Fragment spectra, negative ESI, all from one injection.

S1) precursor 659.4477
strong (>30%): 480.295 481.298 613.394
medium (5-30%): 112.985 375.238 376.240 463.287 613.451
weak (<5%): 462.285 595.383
Ion formula probably C37H64NaO8-. This ion alone may not settle the call. Some main peaks are unassigned, so the spectrum may be mixed. The spectrum may be mixed. Retention time: 7.2 min. Energy setting: 35.

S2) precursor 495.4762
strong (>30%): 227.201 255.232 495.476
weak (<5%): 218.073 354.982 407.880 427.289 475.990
Ion C32H63O3-, likely [M-H]- of C32H64O3; structure open. Likely class: Fatty Acyls. This scan alone may not settle the call. Retention time: 7.2 min. Energy setting: 35.
Chance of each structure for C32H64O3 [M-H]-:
  12-hydroxyoctadecyl tetradecanoate, CCCCCCCCCCCCCC(=O)OCCCCCCCCCCCC(O)CCCCCC: 0.05
  7-hydroxyoctadecyl tetradecanoate, CCCCCCCCCCCCCC(=O)OCCCCCCC(O)CCCCCCCCCCC: 0.03
  none of these: 0.92
Fragment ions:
  m/z 227.201 C14H27O2-
  m/z 255.232 C16H31O2-
  m/z 495.476 C32H63O3- precursor

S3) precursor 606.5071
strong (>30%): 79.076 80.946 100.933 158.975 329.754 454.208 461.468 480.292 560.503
Ion formula probably C37H68NO5-. Some main peaks are unassigned, so the spectrum may be mixed. The spectrum may be mixed. Retention time: 7.2 min. Energy setting: 35.

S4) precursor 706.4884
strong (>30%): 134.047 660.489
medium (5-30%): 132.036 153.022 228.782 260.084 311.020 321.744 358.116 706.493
Ion formula probably C41H64N5O5-. This scan alone may not settle the call. Retention time: 7.3 min. Energy setting: 35.
Chance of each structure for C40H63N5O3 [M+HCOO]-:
  adenosylhopane, CC(CCC1OC(n2cnc3c(N)ncnc32)C(O)C1O)C1CCC2(C)C1CCC1(C)C2CCC2C3(C)CCCC(C)(C)C3CCC21C: 0.20
  none of these: 0.80
Fragment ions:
  m/z 134.047 C5H4N5-
  m/z 660.489 C40H62N5O3-
  m/z 706.493 C41H64N5O5- precursor

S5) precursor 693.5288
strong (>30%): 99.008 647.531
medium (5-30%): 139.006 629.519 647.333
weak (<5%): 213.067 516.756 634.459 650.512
Ion C41H73O8-, likely [M-H]- of C41H74O8; structure open. Likely class: Glycerolipids. This scan alone may not settle the call. Retention time: 7.3 min. Energy setting: 35.
Fragment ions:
  m/z 99.008 C4H3O3-

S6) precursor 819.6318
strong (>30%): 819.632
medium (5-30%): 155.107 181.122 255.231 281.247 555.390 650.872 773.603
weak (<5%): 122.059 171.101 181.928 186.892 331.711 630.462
Ion formula probably C49H87O9-. Retention time: 7.3 min. Energy setting: 35.
Fragment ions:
  m/z 155.107 C9H15O2-
  m/z 171.101 C9H15O3-
  m/z 181.122 C11H17O2-
  m/z 255.231 C16H31O2-
  m/z 281.247 C18H33O2-
  m/z 555.390 C31H55O8-
  m/z 819.632 C49H87O9- precursor

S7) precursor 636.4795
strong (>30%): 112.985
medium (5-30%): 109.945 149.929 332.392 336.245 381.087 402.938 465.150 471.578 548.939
Ion formula probably C35H67NNaO7-. This ion alone may not settle the call. Retention time: 7.3 min. Energy setting: 35.
Fragment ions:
  m/z 112.985 C2H2NaO4-

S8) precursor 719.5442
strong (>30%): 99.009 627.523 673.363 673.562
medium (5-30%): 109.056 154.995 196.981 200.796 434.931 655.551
Ion formula probably C43H75O8-. Retention time: 7.3 min. Energy setting: 35.

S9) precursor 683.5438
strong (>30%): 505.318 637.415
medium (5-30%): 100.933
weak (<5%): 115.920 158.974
Ion formula probably C40H75O8-. Some main peaks are unassigned, so the spectrum may be mixed. The spectrum may be mixed. Retention time: 7.3 min. Energy setting: 35.

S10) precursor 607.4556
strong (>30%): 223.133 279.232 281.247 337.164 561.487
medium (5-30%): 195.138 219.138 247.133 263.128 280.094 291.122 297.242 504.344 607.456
Ion C36H63O7-, likely [M-H]- of C36H64O7; structure open. Retention time: 7.3 min. Energy setting: 35.
Fragment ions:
  m/z 195.138 C12H19O2-
  m/z 219.138 C14H19O2-
  m/z 223.133 C13H19O3-
  m/z 247.133 C15H19O3-
  m/z 263.128 C15H19O4-
  m/z 279.232 C18H31O2-
  m/z 281.247 C18H33O2-
  m/z 291.122 C16H19O5-
  m/z 297.242 C18H33O3-
  m/z 337.164 C18H25O6-
  m/z 607.456 C36H63O7- precursor

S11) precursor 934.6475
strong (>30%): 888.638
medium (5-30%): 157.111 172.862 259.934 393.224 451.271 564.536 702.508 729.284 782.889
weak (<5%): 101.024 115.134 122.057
Tentatively the lipid Hex2Cer 36:1;O2 (C48H91NO13, [M+HCOO]-). Retention time: 7.3 min. Energy setting: 35.
Fragment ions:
  m/z 451.271 C25H39O7-
  m/z 564.536 C36H70NO3-
  m/z 702.508 C38H72NO10-
  m/z 888.638 C48H90NO13-

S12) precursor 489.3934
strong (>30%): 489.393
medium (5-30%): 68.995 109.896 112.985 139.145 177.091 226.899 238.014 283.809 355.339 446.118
Ion formula probably C31H53O4-. This scan alone may not settle the call. Retention time: 7.3 min. Energy setting: 35.

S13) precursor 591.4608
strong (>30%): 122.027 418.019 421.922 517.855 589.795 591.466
Ion formula probably C36H63O6-. This scan alone may not settle the call. Some main peaks are unassigned, so the spectrum may be mixed. Retention time: 7.3 min. Energy setting: 35.

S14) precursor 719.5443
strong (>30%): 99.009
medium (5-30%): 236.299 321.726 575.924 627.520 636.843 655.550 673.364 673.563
Ion formula probably C43H75O8-. Retention time: 7.3 min. Energy setting: 35.
Fragment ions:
  m/z 99.009 C4H3O3-
  m/z 627.520 C37H71O7-

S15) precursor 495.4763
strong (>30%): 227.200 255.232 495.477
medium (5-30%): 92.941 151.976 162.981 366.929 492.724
Ion C32H63O3-, likely [M-H]- of C32H64O3; structure open. Likely class: Fatty Acyls. This scan alone may not settle the call. Retention time: 7.3 min. Energy setting: 35.
Chance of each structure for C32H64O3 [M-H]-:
  12-hydroxyoctadecyl tetradecanoate, CCCCCCCCCCCCCC(=O)OCCCCCCCCCCCC(O)CCCCCC: 0.05
  7-hydroxyoctadecyl tetradecanoate, CCCCCCCCCCCCCC(=O)OCCCCCCC(O)CCCCCCCCCCC: 0.03
  none of these: 0.92
Fragment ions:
  m/z 227.200 C14H27O2-
  m/z 255.232 C16H31O2-
  m/z 495.477 C32H63O3- precursor

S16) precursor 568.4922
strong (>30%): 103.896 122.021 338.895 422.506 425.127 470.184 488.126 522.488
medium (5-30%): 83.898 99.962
Ion formula probably C34H66NO5-. Some main peaks are unassigned, so the spectrum may be mixed. Retention time: 7.3 min. Energy setting: 35.

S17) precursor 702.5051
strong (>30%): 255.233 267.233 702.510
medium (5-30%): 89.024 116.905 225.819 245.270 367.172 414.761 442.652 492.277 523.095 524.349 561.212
Ion C38H73NO8P-, likely [M-H]- of C38H74NO8P; structure open. Retention time: 7.4 min. Energy setting: 35.
Fragment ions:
  m/z 89.024 C3H5O3-
  m/z 255.233 C16H31O2-
  m/z 267.233 C17H31O2-
  m/z 702.510 C38H73NO8P- precursor

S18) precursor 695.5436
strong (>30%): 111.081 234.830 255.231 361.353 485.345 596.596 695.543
Ion C41H75O8-, likely [M-H]- of C41H76O8; structure open. This scan alone may not settle the call. Retention time: 7.4 min. Energy setting: 35.
Fragment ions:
  m/z 111.081 C7H11O-
  m/z 255.231 C16H31O2-
  m/z 485.345 C27H49O7-
  m/z 695.543 C41H75O8- precursor

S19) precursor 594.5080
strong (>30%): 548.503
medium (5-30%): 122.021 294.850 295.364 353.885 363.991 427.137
Ion formula probably C36H68NO5-. Retention time: 7.4 min. Energy setting: 35.
Fragment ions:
  m/z 548.503 C35H66NO3-

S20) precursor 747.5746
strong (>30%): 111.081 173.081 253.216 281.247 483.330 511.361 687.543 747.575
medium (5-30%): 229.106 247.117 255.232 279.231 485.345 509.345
Ion C45H79O8-, likely [M-H]- of C45H80O8; structure open. Likely class: Glycerolipids. Retention time: 7.4 min. Energy setting: 35.
Fragment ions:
  m/z 111.081 C7H11O-
  m/z 173.081 C8H13O4-
  m/z 229.106 C11H17O5-
  m/z 247.117 C11H19O6-
  m/z 253.216 C16H29O2-
  m/z 255.232 C16H31O2-
  m/z 279.231 C18H31O2-
  m/z 281.247 C18H33O2-
  m/z 483.330 C27H47O7-
  m/z 485.345 C27H49O7-
  m/z 509.345 C29H49O7-
  m/z 511.361 C29H51O7-
  m/z 747.575 C45H79O8- precursor

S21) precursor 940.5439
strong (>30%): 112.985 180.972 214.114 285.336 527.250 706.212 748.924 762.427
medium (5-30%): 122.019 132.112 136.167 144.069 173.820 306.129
Ion formula probably C52H78NO14-. This scan alone may not settle the call. Some main peaks are unassigned, so the spectrum may be mixed. Retention time: 7.4 min. Energy setting: 35.

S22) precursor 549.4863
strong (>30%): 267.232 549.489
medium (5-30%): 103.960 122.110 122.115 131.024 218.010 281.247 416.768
Ion formula probably C35H65O4-. Retention time: 7.4 min. Energy setting: 35.
Fragment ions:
  m/z 267.232 C17H31O2-
  m/z 281.247 C18H33O2-
  m/z 549.489 C35H65O4- precursor

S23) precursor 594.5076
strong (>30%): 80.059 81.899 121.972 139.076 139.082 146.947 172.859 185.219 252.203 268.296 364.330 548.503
Ion formula probably C36H68NO5-. Some main peaks are unassigned, so the spectrum may be mixed. Retention time: 7.4 min. Energy setting: 35.

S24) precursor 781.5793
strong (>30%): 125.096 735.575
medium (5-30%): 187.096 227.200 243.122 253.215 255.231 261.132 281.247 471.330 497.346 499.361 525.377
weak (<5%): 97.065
Ion formula probably C45H81O10-. Retention time: 7.4 min. Energy setting: 35.
Fragment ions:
  m/z 125.096 C8H13O-
  m/z 187.096 C9H15O4-
  m/z 227.200 C14H27O2-
  m/z 243.122 C12H19O5-
  m/z 253.215 C16H29O2-
  m/z 255.231 C16H31O2-
  m/z 261.132 C12H21O6-
  m/z 281.247 C18H33O2-
  m/z 471.330 C26H47O7-
  m/z 497.346 C28H49O7-
  m/z 499.361 C28H51O7-
  m/z 525.377 C30H53O7-
  m/z 735.575 C44H79O8-

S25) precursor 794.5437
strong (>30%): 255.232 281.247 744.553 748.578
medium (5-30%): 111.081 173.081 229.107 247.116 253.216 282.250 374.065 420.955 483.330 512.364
Ion formula probably C42H82ClNO8P-. Retention time: 7.5 min. Energy setting: 35.
Fragment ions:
  m/z 111.081 C7H11O-
  m/z 173.081 C8H13O4-
  m/z 229.107 C11H17O5-
  m/z 253.216 C16H29O2-
  m/z 255.232 C16H31O2-
  m/z 281.247 C18H33O2-
  m/z 512.364 C26H56ClNO4P-

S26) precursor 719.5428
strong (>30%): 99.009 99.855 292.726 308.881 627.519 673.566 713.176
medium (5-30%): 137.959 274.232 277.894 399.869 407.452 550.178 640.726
Ion formula probably C43H75O8-. This scan alone may not settle the call. Some main peaks are unassigned, so the spectrum may be mixed. Retention time: 7.5 min. Energy setting: 35.

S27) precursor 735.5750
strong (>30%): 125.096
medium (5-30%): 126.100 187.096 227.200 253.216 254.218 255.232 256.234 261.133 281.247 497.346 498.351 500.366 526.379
Ion formula probably C44H79O8-. Retention time: 7.5 min. Energy setting: 35.
Fragment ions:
  m/z 125.096 C8H13O-
  m/z 187.096 C9H15O4-
  m/z 227.200 C14H27O2-
  m/z 253.216 C16H29O2-
  m/z 255.232 C16H31O2-
  m/z 261.133 C12H21O6-
  m/z 281.247 C18H33O2-
  m/z 497.346 C28H49O7-

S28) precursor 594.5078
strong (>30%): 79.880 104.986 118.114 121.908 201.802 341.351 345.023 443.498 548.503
Ion formula probably C36H68NO5-. Some main peaks are unassigned, so the spectrum may be mixed. Retention time: 7.5 min. Energy setting: 35.

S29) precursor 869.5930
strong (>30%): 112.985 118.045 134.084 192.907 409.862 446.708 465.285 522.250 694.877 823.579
Ion formula probably C45H87N2NaO10P-. This ion alone may not settle the call. Retention time: 7.5 min. Energy setting: 35.

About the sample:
Instrument: Obitrap ID-X Tribrid
Study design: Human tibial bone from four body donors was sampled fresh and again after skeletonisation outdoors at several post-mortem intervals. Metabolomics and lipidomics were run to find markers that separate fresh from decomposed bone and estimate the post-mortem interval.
Sample metadata: method: HILIC, negative ESI, metabolomics; run type: pooled QC; material: Bone
Title: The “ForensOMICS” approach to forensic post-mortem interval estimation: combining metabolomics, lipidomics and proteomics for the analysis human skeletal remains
